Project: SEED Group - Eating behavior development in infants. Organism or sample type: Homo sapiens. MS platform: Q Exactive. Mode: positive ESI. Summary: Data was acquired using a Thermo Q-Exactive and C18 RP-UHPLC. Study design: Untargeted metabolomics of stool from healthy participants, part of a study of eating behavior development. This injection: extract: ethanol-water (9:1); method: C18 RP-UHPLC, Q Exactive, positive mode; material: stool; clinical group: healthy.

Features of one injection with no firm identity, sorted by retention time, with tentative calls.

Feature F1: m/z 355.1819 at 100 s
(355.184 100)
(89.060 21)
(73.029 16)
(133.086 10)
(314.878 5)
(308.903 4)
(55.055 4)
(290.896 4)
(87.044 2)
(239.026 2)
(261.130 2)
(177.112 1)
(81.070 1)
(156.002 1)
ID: Small ions: 89.060 C4H9O2+, 87.044 C4H7O2+, 81.070 C6H9+, 73.029 C3H5O2+, 55.055 C4H7+.

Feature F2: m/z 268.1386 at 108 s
(87.044 100) "C4H7O2+"
(89.060 34) "C4H9O2+"
(244.936 28)
(73.029 24) "C3H5O2+"
(251.118 17)
(133.086 13)
(110.071 10)
(84.960 9)
(262.946 7)
(234.952 6)
(258.938 6)
(242.923 5)
(120.081 2)
(265.911 2)
ID: Best ion formula, uncertain: C10H22NO7+. Estimated probability 0.73.

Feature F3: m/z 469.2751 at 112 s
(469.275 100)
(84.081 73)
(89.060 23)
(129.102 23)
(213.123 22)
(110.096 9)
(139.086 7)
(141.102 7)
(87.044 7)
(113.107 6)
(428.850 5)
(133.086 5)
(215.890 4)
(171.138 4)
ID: Formula candidates: C20H41N2O10+ (score 0.45, explains 84%). Small ions: 171.138 C10H19O2+, 141.102 C7H13N2O+, 113.107 C6H13N2+, 110.096 C7H12N+, 89.060 C4H9O2+, 87.044 C4H7O2+, 84.081 C5H10N+.

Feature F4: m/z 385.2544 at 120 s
(102.055 100) "C4H8NO2+"
(340.197 49) "C14H30NO8+ (loss of C2H7N)"
(89.060 26) "C4H9O2+"
(133.086 14)
(232.928 6)
(87.044 5) "C4H7O2+"
(341.200 4)
(73.029 4) "C3H5O2+"
(104.992 3)
(177.112 3)
(250.939 2)
(234.133 2)
(103.039 2)
(146.081 2)
ID: Best ion formula, uncertain: C16H37N2O8+. Another ion of the same compound would help confirm this. Estimated probability 0.63.

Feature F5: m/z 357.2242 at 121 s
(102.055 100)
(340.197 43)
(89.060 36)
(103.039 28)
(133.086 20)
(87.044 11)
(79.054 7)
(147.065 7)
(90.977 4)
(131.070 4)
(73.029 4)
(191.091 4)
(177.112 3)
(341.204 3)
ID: Formula candidates: C14H33N2O8+ (score 0.10, explains 94%). Precursor loses NH3 to 340.197. Small ions: 103.039 C4H7O3+, 102.055 C4H8NO2+, 89.060 C4H9O2+, 87.044 C4H7O2+, 79.054 C6H7+.

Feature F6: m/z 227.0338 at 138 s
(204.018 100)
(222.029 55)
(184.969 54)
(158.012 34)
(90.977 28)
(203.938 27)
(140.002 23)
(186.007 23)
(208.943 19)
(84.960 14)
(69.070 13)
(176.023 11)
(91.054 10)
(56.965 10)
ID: Likely metal adduct ion. A better scan would help confirm this. Estimated probability 0.82.

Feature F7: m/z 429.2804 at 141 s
(102.055 100) "C4H8NO2+"
(384.223 59) "C16H34NO9+ (loss of C2H7N)"
(89.060 40) "C4H9O2+"
(133.086 21)
(103.039 14) "C4H7O3+"
(87.044 12) "C4H7O2+"
(73.029 5) "C3H5O2+"
(177.112 4) "C8H17O4+"
(131.070 4) "C6H11O3+"
(385.227 4)
(147.065 4) "C6H11O4+"
(234.133 4)
(146.081 3)
(367.196 3)
ID: Best ion formula, uncertain: C18H41N2O9+. Another ion of the same compound would help confirm this. Estimated probability 0.83.

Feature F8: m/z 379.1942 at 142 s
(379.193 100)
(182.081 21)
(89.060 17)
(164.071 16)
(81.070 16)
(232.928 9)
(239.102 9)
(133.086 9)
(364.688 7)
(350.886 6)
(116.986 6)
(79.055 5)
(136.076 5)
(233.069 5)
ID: Best ion formula, uncertain: C15H32NaO9+. Another ion of the same compound would help confirm this.

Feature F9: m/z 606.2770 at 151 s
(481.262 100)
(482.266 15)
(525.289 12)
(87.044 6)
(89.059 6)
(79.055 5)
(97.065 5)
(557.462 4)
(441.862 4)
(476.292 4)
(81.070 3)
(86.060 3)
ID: Small ions: 89.059 C4H9O2+, 87.044 C4H7O2+, 79.055 C6H7+.

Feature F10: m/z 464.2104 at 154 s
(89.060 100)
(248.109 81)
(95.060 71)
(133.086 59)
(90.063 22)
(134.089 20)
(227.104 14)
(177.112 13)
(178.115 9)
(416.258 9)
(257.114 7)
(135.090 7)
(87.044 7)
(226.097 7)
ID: Small ions: 95.060 C5H7N2+, 89.060 C4H9O2+, 87.044 C4H7O2+.

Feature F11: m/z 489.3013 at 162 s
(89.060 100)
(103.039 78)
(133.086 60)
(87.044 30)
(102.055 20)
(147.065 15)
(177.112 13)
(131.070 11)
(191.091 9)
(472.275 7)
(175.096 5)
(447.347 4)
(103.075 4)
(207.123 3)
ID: Formula candidates: C20H45N2O11+ (score 0.14, explains 95%). Small ions: 131.070 C6H11O3+, 103.039 C4H7O3+, 102.055 C4H8NO2+, 89.060 C4H9O2+, 87.044 C4H7O2+.

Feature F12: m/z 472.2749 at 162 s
(102.055 100) "C4H8NO2+"
(89.060 99) "C4H9O2+"
(103.039 58) "C4H7O3+"
(133.086 48)
(87.044 32) "C4H7O2+"
(73.029 12) "C3H5O2+"
(131.070 9) "C6H11O3+"
(177.112 8) "C8H17O4+"
(472.276 8) "C20H42NO11+ (precursor)"
(249.117 8)
(147.065 6) "C6H11O4+"
(242.128 5)
(191.091 5) "C8H15O5+"
(447.347 5)
ID: Best ion formula, uncertain: C20H42NO11+. Estimated probability 0.51.

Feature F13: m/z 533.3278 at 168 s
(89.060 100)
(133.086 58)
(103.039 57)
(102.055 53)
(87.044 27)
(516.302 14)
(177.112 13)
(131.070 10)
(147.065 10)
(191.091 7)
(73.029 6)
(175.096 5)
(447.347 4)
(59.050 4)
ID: Precursor loses NH3 to 516.302. Small ions: 131.070 C6H11O3+, 103.039 C4H7O3+, 102.055 C4H8NO2+, 89.060 C4H9O2+, 87.044 C4H7O2+, 73.029 C3H5O2+.

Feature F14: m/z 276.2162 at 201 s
(276.216 100) "C14H30NO4+ (precursor)"
(118.086 75) "C5H12NO2+"
(234.951 67)
(164.092 24) "C6H14NO4+"
(135.117 15) "C10H15+"
(93.070 11) "C7H9+"
(257.966 10)
(57.070 8) "C4H9+"
(146.081 8) "C6H12NO3+"
(71.086 8) "C5H11+"
(235.951 7)
(107.085 6) "C8H11+"
(217.090 6)
(81.070 5) "C6H9+"
ID: Likely formula C14H30NO4 ([M]+, ion C14H30NO4+). Estimated probability 0.81.
Ranked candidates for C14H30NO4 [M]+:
- 19% CCCCCCCC[N+](CCO)(CCO)CC(=O)O (in silico)
- 81% other

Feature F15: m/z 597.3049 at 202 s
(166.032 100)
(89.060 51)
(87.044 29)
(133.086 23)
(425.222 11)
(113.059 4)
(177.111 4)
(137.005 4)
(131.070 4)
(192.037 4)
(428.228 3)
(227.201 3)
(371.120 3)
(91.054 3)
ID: Small ions: 89.060 C4H9O2+, 87.044 C4H7O2+.

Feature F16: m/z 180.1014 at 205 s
(180.102 100) "C10H14NO2+ (precursor)"
(174.985 18)
(138.091 16) "C8H12NO+ (loss of C2H2O)"
(120.081 13) "C8H10N+ (loss of C2H4O2)"
(162.091 10) "C10H12NO+ (loss of H2O)"
(56.965 9)
(121.089 8) "C8H11N+•"
(111.968 5)
(134.996 5)
(108.044 4) "C6H6NO+ (loss of C4H8O)"
(116.986 4)
(136.112 4) "C9H14N+ (loss of CO2)"
(152.070 4) "C8H10NO2+ (loss of C2H4)"
(84.960 3)
ID: Likely formula C10H13NO2 ([M+H]+, ion C10H14NO2+). Estimated probability 0.90.
Ranked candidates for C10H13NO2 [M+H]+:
- 25% phenacetin, CCOc1ccc(NC(C)=O)cc1
- 75% other

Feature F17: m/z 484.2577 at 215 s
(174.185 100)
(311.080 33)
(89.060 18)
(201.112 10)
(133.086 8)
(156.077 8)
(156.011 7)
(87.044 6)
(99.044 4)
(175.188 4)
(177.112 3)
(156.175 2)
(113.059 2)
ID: Small ions: 174.185 C10H24NO+, 89.060 C4H9O2+, 87.044 C4H7O2+.

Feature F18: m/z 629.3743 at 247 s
(89.060 100) "C4H9O2+"
(215.128 69) "C11H19O4+"
(133.086 50)
(177.112 18) "C8H17O4+"
(87.044 13) "C4H7O2+"
(259.154 12) "C13H23O5+"
(188.103 11)
(166.090 10)
(144.077 9)
(210.116 8)
(232.129 7)
(67.016 7)
(303.179 7) "C15H27O6+"
(73.065 7) "C4H9O+"
ID: Likely formula C29H56O14 ([M+H]+, ion C29H57O14+). Estimated probability 0.89.
Ranked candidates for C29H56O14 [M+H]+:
- 14% O=C(O)CCCCCCCC(=O)OCCOCCOCCOCCOCCOCCOCCOCCOCCOCCO (in silico)
- 3% O=C(CCCCCCCC(=O)OCCOCCOCCOCCOCCO)OCCOCCOCCOCCOCCO (in silico)
- 3% O=C(CCCCCCCC(=O)OCCOCCOCCOCCOCCOCCO)OCCOCCOCCOCCO (in silico)
- 80% other

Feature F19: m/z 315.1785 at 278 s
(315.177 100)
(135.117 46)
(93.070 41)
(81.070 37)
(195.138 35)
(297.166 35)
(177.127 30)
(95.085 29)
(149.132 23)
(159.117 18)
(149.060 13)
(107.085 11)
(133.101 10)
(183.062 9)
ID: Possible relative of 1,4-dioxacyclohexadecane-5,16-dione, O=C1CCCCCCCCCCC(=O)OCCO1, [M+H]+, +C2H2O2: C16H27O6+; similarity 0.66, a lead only. Formula candidates: C16H27O6+ (score 0.79, explains 86%). Assuming C16H27O6+: fragment formulas: 195.138 C12H19O2+, 177.127 C12H17O+, 159.117 C12H15+, 149.132 C11H17+, 149.060 C9H9O2+, 135.117 C10H15+, 107.085 C8H11+, 95.085 C7H11+, 93.070 C7H9+, 81.070 C6H9+. Precursor loses C6H12O6 to 135.117.

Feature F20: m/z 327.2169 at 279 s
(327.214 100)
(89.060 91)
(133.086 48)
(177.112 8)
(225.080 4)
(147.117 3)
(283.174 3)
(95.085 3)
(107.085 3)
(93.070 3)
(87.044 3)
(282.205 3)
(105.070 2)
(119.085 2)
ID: Formula candidates: C18H31O5+ (score 0.42, explains 80%). Small ions: 89.060 C4H9O2+.

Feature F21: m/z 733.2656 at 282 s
(89.060 100) "C4H9O2+"
(213.148 70) "C12H21O3+"
(133.086 48)
(87.044 35) "C4H7O2+"
(733.266 22) "C34H46NaO16+ (precursor)"
(81.070 16) "C6H9+"
(177.112 15) "C8H17O4+"
(243.158 15) "C13H23O4+"
(67.055 14) "C5H7+"
(79.055 13) "C6H7+"
(73.029 13) "C3H5O2+"
(93.070 11) "C7H9+"
(109.101 10) "C8H13+"
(215.032 10) "C10H8NaO4+"
ID: Best ion formula, uncertain: C34H46NaO16+. Another ion of the same compound would help confirm this. Estimated probability 0.71.

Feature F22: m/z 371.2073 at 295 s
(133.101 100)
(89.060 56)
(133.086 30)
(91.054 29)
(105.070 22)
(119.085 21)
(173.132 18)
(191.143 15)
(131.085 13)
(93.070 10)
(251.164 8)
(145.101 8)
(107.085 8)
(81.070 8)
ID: Formula candidates: C19H31O7+ (score 0.29, explains 97%). Small ions: 173.132 C13H17+, 145.101 C11H13+, 131.085 C10H11+, 119.085 C9H11+, 107.085 C8H11+, 105.070 C8H9+, 93.070 C7H9+, 91.054 C7H7+, 89.060 C4H9O2+, 81.070 C6H9+.

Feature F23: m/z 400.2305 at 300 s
(400.231 100) "C20H34NO7+ (precursor)"
(143.034 25) "C6H7O4+"
(225.006 22)
(145.049 20) "C6H9O4+"
(89.060 10) "C4H9O2+"
(81.070 9) "C6H9+"
(73.029 9) "C3H5O2+"
(57.070 7) "C4H9+"
(161.132 7) "C12H17+"
(71.086 6) "C5H11+"
(119.086 6) "C9H11+"
(159.117 5) "C12H15+"
(85.065 5) "C5H9O+"
(93.070 5) "C7H9+"
ID: Likely formula C20H30O7 ([M+NH4]+, ion C20H34NO7+). A better scan would help confirm this. Estimated probability 0.76.

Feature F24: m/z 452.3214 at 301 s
(241.180 100) "C14H25O3+"
(129.091 14) "C7H13O2+"
(171.138 13) "C10H19O2+"
(89.060 8) "C4H9O2+"
(229.143 7) "C12H21O4+"
(242.183 7)
(95.085 6) "C7H11+"
(132.102 6)
(119.086 5) "C9H11+"
(81.070 5) "C6H9+"
(85.065 5) "C5H9O+"
(105.070 4) "C8H9+"
(393.144 4)
(86.096 4)
ID: Likely formula C22H42O8 ([M+NH4]+, ion C22H46NO8+). Estimated probability 0.73.

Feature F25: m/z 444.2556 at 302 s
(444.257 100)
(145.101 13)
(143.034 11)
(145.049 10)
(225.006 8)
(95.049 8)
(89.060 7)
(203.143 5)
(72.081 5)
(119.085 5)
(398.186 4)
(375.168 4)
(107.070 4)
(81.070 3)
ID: Formula candidates: C20H39NNaO8+ (score 0.09, explains 87%). Small ions: 145.101 C11H13+, 119.085 C9H11+, 107.070 C4H11O3+, 89.060 C4H9O2+, 81.070 C6H9+, 72.081 C4H10N+.

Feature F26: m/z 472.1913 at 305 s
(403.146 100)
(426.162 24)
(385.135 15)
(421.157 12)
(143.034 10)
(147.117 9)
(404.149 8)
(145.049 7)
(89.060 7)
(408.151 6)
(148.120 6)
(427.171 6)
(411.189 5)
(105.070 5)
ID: Formula candidates: C20H30N3O10+ (score 0.21, explains 87%). Small ions: 147.117 C11H15+, 89.060 C4H9O2+.

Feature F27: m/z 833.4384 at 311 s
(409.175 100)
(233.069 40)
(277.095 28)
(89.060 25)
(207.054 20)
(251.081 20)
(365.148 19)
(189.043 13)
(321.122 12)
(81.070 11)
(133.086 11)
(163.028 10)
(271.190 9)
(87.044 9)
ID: Small ions: 89.060 C4H9O2+, 87.044 C4H7O2+, 81.070 C6H9+.

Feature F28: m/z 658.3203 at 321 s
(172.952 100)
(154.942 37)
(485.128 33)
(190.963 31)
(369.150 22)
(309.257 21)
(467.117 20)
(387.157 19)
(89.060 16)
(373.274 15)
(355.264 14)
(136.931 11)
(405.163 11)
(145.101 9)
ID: Small ions: 145.101 C11H13+, 89.060 C4H9O2+.

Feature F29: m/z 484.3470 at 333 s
(185.153 100) "C11H21O2+"
(89.060 12) "C4H9O2+"
(133.086 7)
(95.085 5) "C7H11+"
(423.237 5)
(59.050 4) "C3H7O+"
(171.138 4) "C10H19O2+"
(81.070 4)
(186.157 4)
(133.101 4)
(93.070 4)
(363.215 3)
(69.070 3)
(73.065 3)
ID: [M+NH4]+ of C23H46O9; best candidate, uncertain: CCCCCCCCC(=O)OCCOCCOCCOCCOCCOCCOCCO. Likely class: Fatty Acyls. Estimated probability 0.62.
Ranked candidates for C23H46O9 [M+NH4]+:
- 62% CCCCCCCCC(=O)OCCOCCOCCOCCOCCOCCOCCO
- 38% other
